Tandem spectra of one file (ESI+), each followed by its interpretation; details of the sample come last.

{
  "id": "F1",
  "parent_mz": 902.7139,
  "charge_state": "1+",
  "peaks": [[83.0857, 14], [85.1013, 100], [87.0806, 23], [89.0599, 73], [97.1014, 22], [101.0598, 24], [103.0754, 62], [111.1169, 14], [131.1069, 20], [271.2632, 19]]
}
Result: Low-mass fragments fit 131.1069 C7H15O2+, 111.1169 C8H15+, 103.0754 C5H11O2+, 101.0598 C5H9O2+, 97.1014 C7H13+, 89.0599 C4H9O2+, 87.0806 C5H11O+, 85.1013 C6H13+, 83.0857 C6H11+. Often a marker: 89.0599 (polyethylene glycol unit); isomers are possible. Formula: undetermined. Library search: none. RT = 6.3 min

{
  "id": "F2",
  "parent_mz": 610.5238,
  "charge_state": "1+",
  "peaks": [[85.1013, 100, "C6H13+"], [89.0598, 20], [97.1011, 14, "C7H13+"], [99.1169, 13, "C7H15+"], [103.0754, 31, "C5H11O2+"], [117.0910, 29, "C6H13O2+"], [147.1015, 12, "C7H15O3+"], [255.2682, 16, "C17H35O+"], [283.2628, 18, "C18H35O2+"], [285.2787, 14, "C18H37O2+"]]
}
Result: [M+NH4]+ of C33H68O8; a weak lead is CCCCCCCCCCCCCCOCC(C)OCC(C)OCC(C)OCC(C)OCC(C)OCCOCCO or something close to it. Likely class: Organooxygen compounds. Confidence 0.51. RT = 6.3 min.
Structure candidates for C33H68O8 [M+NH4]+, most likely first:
  CCCCCCCCCCCCCCOCC(C)OCC(C)OCC(C)OCC(C)OCC(C)OCCOCCO, p=0.18
  other, p=0.82

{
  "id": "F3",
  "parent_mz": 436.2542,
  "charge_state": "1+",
  "peaks": [[95.0491, 23, "C6H7O+"], [95.0857, 24, "C7H11+"], [97.0649, 89, "C6H9O+"], [99.0441, 100, "C5H7O2+"], [101.0598, 37, "C5H9O2+"], [109.0650, 23, "C7H9O+"], [111.0805, 27, "C7H11O+"], [113.0597, 53, "C6H9O2+"], [115.0754, 27, "C6H11O2+"], [123.0805, 43]]
}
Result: Likely formula C20H34O9 ([M+NH4]+, ion C20H38NO9+). Confidence 0.87. RT = 6.3 min

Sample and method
Species: Marinobacter
Instrument: Q Exactive
Study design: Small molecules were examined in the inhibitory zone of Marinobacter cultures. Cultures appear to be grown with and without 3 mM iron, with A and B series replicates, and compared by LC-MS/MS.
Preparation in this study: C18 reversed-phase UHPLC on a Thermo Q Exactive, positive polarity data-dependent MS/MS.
Treatment: iron 3 mM
Study: Bacterial inhibitory zone exp 20190118
